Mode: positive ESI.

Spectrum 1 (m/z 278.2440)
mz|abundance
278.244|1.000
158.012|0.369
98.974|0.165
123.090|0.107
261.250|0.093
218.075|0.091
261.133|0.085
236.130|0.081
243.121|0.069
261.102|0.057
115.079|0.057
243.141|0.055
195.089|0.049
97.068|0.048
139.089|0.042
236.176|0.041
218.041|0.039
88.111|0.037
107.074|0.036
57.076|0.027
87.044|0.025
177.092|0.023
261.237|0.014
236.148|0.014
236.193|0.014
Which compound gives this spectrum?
By mass alone: 88.111 C5H14N+. Retention time: 2.5 min.

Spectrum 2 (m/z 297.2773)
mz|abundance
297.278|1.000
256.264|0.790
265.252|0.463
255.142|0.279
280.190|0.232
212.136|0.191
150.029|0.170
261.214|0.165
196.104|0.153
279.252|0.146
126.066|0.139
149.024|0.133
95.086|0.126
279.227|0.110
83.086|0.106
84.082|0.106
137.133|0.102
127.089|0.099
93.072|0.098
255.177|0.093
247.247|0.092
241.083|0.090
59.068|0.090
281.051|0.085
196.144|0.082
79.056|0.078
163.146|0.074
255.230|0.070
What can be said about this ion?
Neutral losses: CH4O to 265.252. By mass alone: 137.133 C10H17+, 95.086 C7H11+, 83.086 C6H11+. Retention time: 2.5 min.

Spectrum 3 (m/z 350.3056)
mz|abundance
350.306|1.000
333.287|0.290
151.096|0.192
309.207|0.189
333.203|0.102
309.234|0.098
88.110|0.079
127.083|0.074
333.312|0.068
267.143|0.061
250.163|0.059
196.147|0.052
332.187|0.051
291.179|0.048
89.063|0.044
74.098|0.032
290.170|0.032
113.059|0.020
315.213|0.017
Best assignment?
Best ion formula, uncertain: C22H40NO2+. This scan alone may not settle the call. Retention time: 2.5 min.

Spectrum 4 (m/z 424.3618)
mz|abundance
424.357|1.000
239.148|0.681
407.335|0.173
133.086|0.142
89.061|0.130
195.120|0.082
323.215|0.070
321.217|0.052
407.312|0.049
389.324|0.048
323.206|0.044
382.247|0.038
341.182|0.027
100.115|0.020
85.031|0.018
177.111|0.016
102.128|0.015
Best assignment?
Neutral losses: NH3 to 407.335. By mass alone: 89.061 C4H9O2+. Possible markers: 89.061 (polyethylene glycol unit). Retention time: 2.5 min.

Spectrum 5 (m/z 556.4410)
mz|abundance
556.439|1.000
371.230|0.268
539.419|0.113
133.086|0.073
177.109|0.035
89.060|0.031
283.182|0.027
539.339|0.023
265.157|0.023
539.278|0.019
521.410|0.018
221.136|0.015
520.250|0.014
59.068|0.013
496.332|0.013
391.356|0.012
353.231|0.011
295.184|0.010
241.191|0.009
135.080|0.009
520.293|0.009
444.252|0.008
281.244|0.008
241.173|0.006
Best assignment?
Neutral losses: NH3 to 539.419. Tentatively Octaethylene glycol monododecyl ether, CCCCCCCCCCCCOCCOCCOCCOCCOCCOCCOCCOCCO or a related isomer (C28H58O9, [M+NH4]+). Class: Organooxygen compounds. (p = 0.53). Retention time: 2.5 min.
Structure candidates for C28H58O9 [M+NH4]+, most likely first: Octaethylene glycol monododecyl ether, CCCCCCCCCCCCOCCOCCOCCOCCOCCOCCOCCOCCO: 53%; CCCCCCCCCCC(C)OCCOCCOCCOCCOCCOCCOCCOCCO (in silico): 4%; other: 43%

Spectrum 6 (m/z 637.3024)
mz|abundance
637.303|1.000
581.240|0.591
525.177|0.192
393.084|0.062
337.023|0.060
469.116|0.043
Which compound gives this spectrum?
Neutral losses: C4H8 to 581.240. Best ion formula, uncertain: C33H51O8P2+. Another ion of the same compound would help confirm this. (p = 0.76). Retention time: 2.5 min.

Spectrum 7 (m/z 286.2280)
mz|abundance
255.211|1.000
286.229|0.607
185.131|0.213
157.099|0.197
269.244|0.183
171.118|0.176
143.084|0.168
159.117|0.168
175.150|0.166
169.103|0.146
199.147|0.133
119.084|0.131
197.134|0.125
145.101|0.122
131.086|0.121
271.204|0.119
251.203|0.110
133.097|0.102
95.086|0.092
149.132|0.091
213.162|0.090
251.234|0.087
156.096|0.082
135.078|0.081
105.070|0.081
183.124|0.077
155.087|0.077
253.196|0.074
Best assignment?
By mass alone: 171.118 C13H15+, 159.117 C12H15+, 149.132 C11H17+, 145.101 C11H13+, 131.086 C10H11+, 105.070 C8H9+, 95.086 C7H11+. Retention time: 2.5 min.

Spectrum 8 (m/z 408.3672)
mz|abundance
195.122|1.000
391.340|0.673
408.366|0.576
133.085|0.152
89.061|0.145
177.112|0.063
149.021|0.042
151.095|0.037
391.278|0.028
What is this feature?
Neutral losses: NH3 to 391.340. Main product ions: 391.340 C22H47O5+, 195.122 C8H19O5+. Tentatively 2-[2-[2-(2-tetradecoxyethoxy)ethoxy]ethoxy]ethanol, CCCCCCCCCCCCCCOCCOCCOCCOCCO or a related isomer (C22H46O5, [M+NH4]+). Class: Organooxygen compounds. (p = 0.51). Retention time: 2.5 min.
Structure candidates for C22H46O5 [M+NH4]+, most likely first: 2-[2-[2-(2-tetradecoxyethoxy)ethoxy]ethoxy]ethanol, CCCCCCCCCCCCCCOCCOCCOCCOCCO: 51%; other: 49%

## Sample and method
Organism or sample type: Homo sapiens
Study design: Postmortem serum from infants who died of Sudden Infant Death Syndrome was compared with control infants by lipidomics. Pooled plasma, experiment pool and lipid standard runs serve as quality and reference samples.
Run details: material: postmortem serum; clinical group: control (non-SIDS death); method: positive mode
Study: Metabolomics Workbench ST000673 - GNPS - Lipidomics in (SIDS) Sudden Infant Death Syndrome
